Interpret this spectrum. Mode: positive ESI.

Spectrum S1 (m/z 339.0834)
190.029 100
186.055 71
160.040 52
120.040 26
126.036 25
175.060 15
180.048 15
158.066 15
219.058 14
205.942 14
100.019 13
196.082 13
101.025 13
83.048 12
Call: Ion formula C15H19N2O3S2+; adduct and structure open. Retention time: 398 s.
Assigned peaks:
83.048: C5H7O+
160.040: C9H6NO2+
175.060: C8H15S2+
180.048: C9H10NOS+
186.055: C11H8NO2+
219.058: C11H11N2OS+

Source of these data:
Organism: Pseudomonas aeruginosa
Instrument: maXis
Study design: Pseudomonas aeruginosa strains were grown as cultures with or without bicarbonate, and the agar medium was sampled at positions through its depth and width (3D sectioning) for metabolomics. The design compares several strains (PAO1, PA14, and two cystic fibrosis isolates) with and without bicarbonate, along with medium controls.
Treatment: no bicarbonate (control)
Strain: PA14
Title: Bicarbonate and Pseudomonas 3D
